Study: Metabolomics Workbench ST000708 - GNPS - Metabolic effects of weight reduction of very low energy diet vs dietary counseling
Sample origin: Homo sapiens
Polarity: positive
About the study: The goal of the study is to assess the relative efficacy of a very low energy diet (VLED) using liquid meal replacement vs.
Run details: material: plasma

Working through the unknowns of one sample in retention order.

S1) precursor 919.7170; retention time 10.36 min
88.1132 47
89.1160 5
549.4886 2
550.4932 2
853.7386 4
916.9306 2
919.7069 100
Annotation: Tentative composition C57H100KO6+. This ion alone may not settle the call.

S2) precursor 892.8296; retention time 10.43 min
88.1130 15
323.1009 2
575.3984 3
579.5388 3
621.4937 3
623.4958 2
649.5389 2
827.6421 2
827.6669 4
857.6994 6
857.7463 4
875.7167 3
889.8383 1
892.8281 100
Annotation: Tentative composition C56H110NO6+.

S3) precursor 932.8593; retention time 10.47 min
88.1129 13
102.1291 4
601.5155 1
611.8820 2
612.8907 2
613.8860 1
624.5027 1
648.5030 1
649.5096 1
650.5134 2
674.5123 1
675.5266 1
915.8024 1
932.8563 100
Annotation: Tentative composition C59H114NO6+. This scan alone may not settle the call.

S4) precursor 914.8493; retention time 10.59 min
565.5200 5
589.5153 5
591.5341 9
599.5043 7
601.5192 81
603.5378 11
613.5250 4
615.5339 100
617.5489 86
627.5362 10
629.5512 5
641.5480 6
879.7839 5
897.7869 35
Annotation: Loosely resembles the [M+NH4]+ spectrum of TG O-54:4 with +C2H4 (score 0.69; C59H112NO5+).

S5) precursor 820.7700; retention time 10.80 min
240.2669 4
254.2852 2
266.2920 1
367.2779 1
535.4570 4
535.4804 3
537.4851 17 C34H65O4+
547.5028 4
549.4858 29 C35H65O4+
551.5123 3
563.5014 100 C36H67O4+
565.5377 3
577.5184 34 C37H69O4+
820.7733 49 C52H102NO5+ (precursor)
Annotation: Tentative composition C52H102NO5+.

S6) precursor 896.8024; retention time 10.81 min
339.2867 3
549.5172 1
552.5154 2 C38H66NO+
580.5240 2
601.5288 2
611.4957 4
611.5208 2
613.5115 4
613.5444 3
625.5189 40 C41H69O4+
639.5278 19
653.5474 2 C43H73O4+
879.7806 1
896.7914 100
Annotation: Tentative composition C58H106NO5+.

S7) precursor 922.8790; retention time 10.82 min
88.1130 13
575.5263 1 C34H71O6+
577.5500 1
580.5258 1 C36H70NO4+
605.5518 1
625.5444 1
639.5349 1
651.5344 8
665.5566 3
919.8347 1
922.8764 100 C58H116NO6+ (precursor)
Annotation: Tentative composition C58H116NO6+.

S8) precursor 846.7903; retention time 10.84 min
240.2702 2
254.2872 2
263.2400 2
547.4755 1
549.4830 3
561.4866 16 C36H65O4+
563.5010 13 C36H67O4+
575.5004 100 C37H67O4+
577.5217 7 C37H69O4+
589.5176 74 C38H69O4+
603.5365 7 C39H71O4+
603.5669 2
829.7695 3
846.7909 79 C54H104NO5+ (precursor)
Annotation: Tentative composition C54H104NO5+.
